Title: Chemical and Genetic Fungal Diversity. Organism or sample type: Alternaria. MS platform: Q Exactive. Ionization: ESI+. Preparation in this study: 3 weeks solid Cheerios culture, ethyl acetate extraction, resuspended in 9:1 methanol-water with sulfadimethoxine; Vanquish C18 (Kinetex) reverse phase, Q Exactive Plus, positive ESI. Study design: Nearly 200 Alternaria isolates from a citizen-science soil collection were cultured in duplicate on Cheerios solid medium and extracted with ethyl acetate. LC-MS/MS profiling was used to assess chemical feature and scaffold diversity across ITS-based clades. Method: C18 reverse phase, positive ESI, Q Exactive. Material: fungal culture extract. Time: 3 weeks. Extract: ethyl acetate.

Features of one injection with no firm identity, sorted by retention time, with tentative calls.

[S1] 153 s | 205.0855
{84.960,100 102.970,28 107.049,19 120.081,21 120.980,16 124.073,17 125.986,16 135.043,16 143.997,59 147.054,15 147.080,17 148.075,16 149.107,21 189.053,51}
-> By mass alone: 148.075 C9H10NO+, 107.049 C7H7O+.

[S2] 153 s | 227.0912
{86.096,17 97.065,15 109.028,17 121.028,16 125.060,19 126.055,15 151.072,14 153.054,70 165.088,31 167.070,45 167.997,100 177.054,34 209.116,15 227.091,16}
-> Neutral losses: C2H4O2 to 167.070. By mass alone: 153.054 C8H9O3+, 125.060 C7H9O2+, 109.028 C6H5O2+, 97.065 C6H9O+.

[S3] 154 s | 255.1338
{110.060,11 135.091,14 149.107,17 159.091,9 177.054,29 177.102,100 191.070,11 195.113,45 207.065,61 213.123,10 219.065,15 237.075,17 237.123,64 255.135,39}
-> Tentative formulas, best first: C12H19N2O4+ (score 0.84, explains 72%). The first would be C12H18N2O4 as [M+H]+. Assuming C12H19N2O4+: assigned ions: 237.123 C12H17N2O3+, 213.123 C10H17N2O3+, 195.113 C10H15N2O2+, 191.070 C11H11O3+, 177.102 C10H13N2O+, 177.054 C10H9O3+, 159.091 C10H11N2+, 149.107 C9H13N2+, 135.091 C8H11N2+, 110.060 C6H8NO+. Neutral losses: H2O to 237.123, C2H4O2 to 195.113.

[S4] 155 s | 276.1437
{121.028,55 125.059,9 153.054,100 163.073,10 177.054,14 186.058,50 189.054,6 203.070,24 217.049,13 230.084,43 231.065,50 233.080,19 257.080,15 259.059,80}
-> Likely formula C12H18O6 ([M+NH4]+, ion C12H22NO6+). Some main peaks are unassigned, so the spectrum may be mixed.

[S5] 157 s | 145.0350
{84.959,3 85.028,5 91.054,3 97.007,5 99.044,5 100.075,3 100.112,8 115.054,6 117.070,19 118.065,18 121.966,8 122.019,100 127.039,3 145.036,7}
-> By mass alone: 99.044 C5H7O2+.

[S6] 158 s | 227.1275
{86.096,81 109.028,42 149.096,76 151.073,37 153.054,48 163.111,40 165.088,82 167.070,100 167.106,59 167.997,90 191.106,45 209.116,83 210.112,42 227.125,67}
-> Neutral losses: H2O to 209.116, 2 H2O to 191.106, C2H4O2 to 167.106, CH2O2 + H2O to 163.111. By mass alone: 163.111 C11H15O+, 153.054 C8H9O3+, 149.096 C10H13O+, 109.028 C6H5O2+, 86.096 C5H12N+.

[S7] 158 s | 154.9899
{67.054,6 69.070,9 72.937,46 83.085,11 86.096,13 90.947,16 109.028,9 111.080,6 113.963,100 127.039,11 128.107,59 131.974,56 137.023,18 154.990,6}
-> Reads as iron adduct ion (FeC4H7N2O+).

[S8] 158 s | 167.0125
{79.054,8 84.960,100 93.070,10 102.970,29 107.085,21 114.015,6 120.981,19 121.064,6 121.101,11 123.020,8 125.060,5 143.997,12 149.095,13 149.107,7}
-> Reads as calcium adduct ion (CaC5H7N2O2+). A better scan would help confirm this.

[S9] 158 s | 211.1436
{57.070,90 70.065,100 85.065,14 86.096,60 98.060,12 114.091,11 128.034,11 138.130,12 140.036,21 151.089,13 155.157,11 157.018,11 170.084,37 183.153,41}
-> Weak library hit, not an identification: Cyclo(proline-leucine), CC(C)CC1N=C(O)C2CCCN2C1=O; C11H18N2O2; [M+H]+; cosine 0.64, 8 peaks. Tentative formulas, best first: C11H19N2O2+ (score 0.23, explains 43%). By mass alone: 114.091 C6H12NO+, 98.060 C5H8NO+, 86.096 C5H12N+, 85.065 C5H9O+, 70.065 C4H8N+, 57.070 C4H9+.

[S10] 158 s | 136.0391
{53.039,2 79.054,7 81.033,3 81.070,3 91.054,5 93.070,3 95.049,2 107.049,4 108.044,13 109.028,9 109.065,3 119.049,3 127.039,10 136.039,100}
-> Composition C7H6NO2+; not identified further.

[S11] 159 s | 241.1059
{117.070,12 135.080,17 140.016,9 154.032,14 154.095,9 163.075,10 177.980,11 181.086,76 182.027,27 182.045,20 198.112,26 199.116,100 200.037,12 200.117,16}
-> Likely formula C12H16O5 ([M+H]+, ion C12H17O5+). Some main peaks are unassigned, so the spectrum may be mixed.

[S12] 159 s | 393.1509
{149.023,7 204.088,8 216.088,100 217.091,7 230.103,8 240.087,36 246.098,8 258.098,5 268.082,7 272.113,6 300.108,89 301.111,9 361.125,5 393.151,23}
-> [M+H]+ of C16H20N6O6; best candidate, uncertain: COC(=O)NC(C(=O)OC)C(O)Cc1c(C)nc2n(C)c3nc[nH]c3c(=O)n12.
Assigned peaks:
  393.151 precursor
  361.125 C15H17N6O5+
  300.108 C14H14N5O3+
  272.113 C13H14N5O2+
  268.082 C13H10N5O2+
  258.098 C12H12N5O2+
  246.098 C11H12N5O2+
  240.087 C12H10N5O+
  230.103 C11H12N5O+
  216.088 C10H10N5O+
  204.088 C9H10N5O+
  149.023 C8H5O3+
Structure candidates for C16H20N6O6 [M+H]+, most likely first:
  COC(=O)NC(C(=O)OC)C(O)Cc1c(C)nc2n(C)c3nc[nH]c3c(=O)n12 67%
  COC(=O)NC(CC(O)c1c(C)nc2n(C)c3nc[nH]c3c(=O)n12)C(=O)OC (in silico) 3%
  other 30%

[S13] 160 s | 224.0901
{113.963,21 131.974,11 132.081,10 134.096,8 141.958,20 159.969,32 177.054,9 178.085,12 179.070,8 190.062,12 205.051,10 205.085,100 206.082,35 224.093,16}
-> Likely formula C11H13NO4 ([M+H]+, ion C11H14NO4+). Some main peaks are unassigned, so the spectrum may be mixed.

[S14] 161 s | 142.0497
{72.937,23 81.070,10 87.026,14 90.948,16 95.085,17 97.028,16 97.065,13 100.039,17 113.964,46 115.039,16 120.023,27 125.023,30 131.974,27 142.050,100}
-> Composition C6H8NO3+; not identified further. A better scan would help confirm this.

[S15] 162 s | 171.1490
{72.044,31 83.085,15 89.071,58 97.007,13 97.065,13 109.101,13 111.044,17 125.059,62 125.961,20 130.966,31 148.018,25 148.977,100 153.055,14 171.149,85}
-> Tentative composition C9H19N2O+. Some main peaks are unassigned, so the spectrum may be mixed.
